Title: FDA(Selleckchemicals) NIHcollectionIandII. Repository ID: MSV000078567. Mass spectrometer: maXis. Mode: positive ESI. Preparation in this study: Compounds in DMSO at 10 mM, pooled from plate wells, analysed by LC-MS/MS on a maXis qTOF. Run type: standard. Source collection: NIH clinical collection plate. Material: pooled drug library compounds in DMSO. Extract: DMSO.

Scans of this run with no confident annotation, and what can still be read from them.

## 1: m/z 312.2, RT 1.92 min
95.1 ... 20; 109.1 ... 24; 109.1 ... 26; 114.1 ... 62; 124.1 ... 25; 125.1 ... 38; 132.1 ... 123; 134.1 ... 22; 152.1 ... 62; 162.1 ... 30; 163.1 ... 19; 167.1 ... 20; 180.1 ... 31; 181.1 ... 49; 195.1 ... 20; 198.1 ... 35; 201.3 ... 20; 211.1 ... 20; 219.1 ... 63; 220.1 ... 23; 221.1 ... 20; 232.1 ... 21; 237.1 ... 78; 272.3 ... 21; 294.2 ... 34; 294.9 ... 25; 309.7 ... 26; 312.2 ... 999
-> Peaks explained: 132.1 C6H14NO2+, 114.1 C6H12NO+. [M+H]+ of C13H21N5O4; best candidate, uncertain: Xanthinol, CN(CCO)CC(O)Cn1cnc2c1c(=O)n(C)c(=O)n2C. (p = 0.56).
Ranked candidates for C13H21N5O4 [M+H]+: Xanthinol, CN(CCO)CC(O)Cn1cnc2c1c(=O)n(C)c(=O)n2C: 0.56; other: 0.44

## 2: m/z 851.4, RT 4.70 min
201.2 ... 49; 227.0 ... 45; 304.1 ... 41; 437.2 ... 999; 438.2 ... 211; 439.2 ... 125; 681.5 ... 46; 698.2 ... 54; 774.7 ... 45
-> Tentative composition C48H60NaO12+. A better scan would help confirm this. (p = 0.71)

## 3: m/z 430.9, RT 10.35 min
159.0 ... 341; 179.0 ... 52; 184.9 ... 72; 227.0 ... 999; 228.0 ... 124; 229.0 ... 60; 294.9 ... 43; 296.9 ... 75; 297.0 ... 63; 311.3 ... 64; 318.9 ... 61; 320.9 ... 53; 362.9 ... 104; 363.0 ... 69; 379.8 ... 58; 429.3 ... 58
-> Reads as inorganic or metal-containing ion. (p = 0.80)

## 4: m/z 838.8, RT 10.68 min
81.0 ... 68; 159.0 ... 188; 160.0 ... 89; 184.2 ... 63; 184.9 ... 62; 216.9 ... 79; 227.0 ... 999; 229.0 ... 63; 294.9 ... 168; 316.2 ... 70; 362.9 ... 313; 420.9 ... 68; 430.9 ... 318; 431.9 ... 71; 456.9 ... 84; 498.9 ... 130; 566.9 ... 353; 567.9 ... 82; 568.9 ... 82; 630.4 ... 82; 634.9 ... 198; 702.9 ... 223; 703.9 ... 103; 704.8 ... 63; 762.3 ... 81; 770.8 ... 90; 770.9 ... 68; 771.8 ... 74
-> Reads as salt cluster ion (C12H8O20F6Na11+). A better scan would help confirm this. (p = 0.67)

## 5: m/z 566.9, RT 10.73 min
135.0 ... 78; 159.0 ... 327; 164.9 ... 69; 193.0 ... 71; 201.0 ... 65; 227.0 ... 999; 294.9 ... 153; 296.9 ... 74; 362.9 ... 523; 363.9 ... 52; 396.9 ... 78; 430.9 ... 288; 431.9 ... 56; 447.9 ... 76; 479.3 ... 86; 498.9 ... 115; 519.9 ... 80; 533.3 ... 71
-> Reads as inorganic or metal-containing ion. (p = 0.80)

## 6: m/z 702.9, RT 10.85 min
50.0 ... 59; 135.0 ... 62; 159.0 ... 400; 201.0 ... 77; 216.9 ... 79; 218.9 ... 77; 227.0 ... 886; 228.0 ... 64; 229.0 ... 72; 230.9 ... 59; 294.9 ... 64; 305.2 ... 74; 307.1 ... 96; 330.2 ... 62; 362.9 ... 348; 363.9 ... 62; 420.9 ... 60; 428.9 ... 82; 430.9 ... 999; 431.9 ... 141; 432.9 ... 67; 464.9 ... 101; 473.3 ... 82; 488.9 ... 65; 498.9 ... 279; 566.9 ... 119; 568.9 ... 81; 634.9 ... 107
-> Reads as salt cluster ion (C10H6O16F6Na9+). (p = 0.91)

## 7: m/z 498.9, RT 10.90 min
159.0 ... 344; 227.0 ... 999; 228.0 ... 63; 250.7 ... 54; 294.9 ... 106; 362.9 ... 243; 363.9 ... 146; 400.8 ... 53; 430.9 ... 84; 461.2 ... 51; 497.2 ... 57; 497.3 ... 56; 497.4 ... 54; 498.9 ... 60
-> Reads as inorganic or metal-containing ion. (p = 0.80)

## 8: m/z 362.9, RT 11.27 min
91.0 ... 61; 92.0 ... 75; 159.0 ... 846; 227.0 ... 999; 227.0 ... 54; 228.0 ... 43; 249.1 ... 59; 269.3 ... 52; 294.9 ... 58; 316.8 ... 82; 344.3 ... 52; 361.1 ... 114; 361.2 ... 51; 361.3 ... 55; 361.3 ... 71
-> Reads as inorganic or metal-containing ion. (p = 0.80)
